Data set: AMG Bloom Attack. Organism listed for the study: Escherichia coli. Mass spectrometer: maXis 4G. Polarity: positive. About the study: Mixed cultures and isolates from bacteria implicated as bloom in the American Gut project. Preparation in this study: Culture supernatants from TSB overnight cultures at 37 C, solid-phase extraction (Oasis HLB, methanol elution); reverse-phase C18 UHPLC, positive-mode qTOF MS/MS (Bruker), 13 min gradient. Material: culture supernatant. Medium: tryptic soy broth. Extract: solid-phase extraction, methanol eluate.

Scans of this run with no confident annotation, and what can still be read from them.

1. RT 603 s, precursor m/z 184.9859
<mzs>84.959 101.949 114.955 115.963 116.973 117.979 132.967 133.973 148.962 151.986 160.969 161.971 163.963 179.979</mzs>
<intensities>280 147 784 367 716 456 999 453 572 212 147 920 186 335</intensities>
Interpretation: Reads as inorganic or metal-containing ion.

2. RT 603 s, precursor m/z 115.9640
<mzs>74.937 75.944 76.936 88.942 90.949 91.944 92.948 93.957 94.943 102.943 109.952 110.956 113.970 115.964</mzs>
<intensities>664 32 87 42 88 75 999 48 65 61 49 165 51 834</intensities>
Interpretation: Reads as inorganic or metal-containing ion.

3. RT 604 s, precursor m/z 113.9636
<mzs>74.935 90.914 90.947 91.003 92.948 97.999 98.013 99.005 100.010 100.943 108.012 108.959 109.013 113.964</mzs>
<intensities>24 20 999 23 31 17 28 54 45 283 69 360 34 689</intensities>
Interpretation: Reads as inorganic or metal-containing ion.

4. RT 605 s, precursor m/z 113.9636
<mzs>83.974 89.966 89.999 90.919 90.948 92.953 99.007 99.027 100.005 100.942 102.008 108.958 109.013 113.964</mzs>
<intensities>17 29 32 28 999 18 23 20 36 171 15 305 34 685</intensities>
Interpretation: Reads as inorganic or metal-containing ion.

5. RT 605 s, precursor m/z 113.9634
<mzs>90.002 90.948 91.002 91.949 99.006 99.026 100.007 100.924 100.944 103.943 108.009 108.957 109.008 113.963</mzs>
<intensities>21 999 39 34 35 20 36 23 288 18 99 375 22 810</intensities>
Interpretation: Reads as inorganic or metal-containing ion.

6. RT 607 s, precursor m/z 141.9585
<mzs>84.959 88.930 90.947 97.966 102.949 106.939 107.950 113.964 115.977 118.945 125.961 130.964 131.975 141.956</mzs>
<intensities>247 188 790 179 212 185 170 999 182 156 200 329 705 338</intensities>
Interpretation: Reads as inorganic or metal-containing ion.

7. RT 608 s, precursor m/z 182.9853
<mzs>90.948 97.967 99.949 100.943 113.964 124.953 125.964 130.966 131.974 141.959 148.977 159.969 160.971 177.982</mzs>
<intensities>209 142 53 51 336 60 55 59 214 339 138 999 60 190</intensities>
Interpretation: Reads as inorganic or metal-containing ion.

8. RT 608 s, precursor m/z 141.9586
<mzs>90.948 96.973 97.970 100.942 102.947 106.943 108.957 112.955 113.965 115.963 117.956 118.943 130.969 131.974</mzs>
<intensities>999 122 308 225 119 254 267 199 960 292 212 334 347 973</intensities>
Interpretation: Reads as inorganic or metal-containing ion.

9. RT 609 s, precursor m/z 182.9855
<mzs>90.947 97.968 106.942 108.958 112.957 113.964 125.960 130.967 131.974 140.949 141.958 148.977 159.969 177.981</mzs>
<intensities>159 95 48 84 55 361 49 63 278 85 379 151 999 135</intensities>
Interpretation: Reads as inorganic or metal-containing ion.

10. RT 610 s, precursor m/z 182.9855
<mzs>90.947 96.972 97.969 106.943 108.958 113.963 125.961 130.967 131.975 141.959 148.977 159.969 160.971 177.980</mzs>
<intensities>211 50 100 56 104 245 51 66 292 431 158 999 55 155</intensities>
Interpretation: Reads as inorganic or metal-containing ion. A better scan would help confirm this.

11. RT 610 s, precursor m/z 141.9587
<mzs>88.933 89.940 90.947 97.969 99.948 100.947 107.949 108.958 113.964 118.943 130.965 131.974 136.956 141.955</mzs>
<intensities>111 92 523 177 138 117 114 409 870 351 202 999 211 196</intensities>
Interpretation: Reads as inorganic or metal-containing ion.

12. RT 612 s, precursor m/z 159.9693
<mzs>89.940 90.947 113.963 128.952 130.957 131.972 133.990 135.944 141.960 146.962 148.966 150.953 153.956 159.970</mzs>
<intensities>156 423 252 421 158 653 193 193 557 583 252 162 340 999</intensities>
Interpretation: Reads as inorganic or metal-containing ion.

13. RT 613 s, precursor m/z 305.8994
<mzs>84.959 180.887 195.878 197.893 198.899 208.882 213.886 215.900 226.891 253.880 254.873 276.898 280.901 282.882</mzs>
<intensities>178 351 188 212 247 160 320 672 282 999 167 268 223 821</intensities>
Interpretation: Reads as inorganic or metal-containing ion. A better scan would help confirm this.

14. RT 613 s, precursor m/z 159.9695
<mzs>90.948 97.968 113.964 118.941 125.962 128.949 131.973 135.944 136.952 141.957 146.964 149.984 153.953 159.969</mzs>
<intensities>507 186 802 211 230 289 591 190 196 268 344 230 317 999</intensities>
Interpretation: Reads as inorganic or metal-containing ion. A better scan would help confirm this.

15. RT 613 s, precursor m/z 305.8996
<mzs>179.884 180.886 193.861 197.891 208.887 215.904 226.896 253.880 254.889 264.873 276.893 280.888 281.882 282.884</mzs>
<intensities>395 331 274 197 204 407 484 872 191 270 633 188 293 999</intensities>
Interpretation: Reads as inorganic or metal-containing ion.

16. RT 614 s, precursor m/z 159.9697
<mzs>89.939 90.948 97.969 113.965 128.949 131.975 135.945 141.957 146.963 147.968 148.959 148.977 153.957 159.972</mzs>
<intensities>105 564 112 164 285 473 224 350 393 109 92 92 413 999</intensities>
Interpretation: Reads as inorganic or metal-containing ion.

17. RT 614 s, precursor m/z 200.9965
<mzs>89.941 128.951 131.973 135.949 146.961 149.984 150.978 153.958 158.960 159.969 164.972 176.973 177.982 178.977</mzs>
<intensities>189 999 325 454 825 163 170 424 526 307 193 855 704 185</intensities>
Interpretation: Reads as inorganic or metal-containing ion.

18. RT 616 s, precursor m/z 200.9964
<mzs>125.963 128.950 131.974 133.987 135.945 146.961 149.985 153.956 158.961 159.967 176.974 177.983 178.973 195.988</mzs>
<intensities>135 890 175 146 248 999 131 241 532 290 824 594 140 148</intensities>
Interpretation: Reads as inorganic or metal-containing ion.

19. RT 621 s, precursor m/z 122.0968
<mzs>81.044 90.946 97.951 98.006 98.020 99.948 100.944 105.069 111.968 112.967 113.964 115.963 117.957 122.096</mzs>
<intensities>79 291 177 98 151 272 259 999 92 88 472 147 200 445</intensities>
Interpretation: The ion is C8H12N+. Much of the strong signal is not assigned to this ion.

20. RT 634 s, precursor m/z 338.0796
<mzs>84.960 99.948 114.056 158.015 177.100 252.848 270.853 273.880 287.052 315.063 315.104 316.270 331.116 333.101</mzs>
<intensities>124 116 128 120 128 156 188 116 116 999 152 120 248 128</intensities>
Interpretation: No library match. No formula scored well. Mass differences fit C6H12O6 to 158.015. Low-mass fragments fit 114.056 C5H8NO2+.

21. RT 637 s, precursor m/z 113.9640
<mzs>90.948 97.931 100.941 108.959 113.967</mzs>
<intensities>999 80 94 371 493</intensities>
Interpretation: Reads as iron adduct ion (FeC2H4NO+).

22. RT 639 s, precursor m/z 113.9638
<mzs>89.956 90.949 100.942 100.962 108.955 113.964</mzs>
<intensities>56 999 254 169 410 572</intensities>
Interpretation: Reads as iron adduct ion (FeC2H4NO+).

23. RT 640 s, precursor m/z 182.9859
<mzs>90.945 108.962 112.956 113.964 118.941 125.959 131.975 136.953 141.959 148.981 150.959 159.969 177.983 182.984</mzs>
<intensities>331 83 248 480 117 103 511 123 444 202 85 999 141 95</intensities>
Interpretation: Reads as inorganic or metal-containing ion. A better scan would help confirm this.

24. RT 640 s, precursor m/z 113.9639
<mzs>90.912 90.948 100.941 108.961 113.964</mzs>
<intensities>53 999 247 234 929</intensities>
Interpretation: Reads as iron adduct ion (FeC2H4NO+).

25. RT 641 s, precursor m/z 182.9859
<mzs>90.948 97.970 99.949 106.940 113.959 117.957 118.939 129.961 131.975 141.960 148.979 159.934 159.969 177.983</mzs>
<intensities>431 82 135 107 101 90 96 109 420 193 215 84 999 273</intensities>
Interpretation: Reads as inorganic or metal-containing ion.

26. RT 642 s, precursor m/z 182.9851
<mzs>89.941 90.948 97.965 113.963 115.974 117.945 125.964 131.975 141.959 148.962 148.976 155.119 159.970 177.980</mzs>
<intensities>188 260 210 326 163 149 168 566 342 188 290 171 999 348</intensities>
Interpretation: Reads as inorganic or metal-containing ion. A better scan would help confirm this.

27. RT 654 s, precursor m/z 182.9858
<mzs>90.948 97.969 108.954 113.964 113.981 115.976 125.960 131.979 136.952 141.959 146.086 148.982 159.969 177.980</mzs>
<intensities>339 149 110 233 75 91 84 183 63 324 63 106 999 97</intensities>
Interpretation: Reads as inorganic or metal-containing ion.

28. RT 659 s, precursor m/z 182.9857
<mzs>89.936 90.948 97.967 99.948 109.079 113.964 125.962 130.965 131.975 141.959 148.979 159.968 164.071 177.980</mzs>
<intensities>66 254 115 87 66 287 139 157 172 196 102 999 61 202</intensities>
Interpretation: Reads as inorganic or metal-containing ion.

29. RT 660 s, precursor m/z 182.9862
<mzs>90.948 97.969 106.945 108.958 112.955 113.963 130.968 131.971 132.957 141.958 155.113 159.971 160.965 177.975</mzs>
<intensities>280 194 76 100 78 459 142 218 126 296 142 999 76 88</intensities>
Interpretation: Reads as inorganic or metal-containing ion.
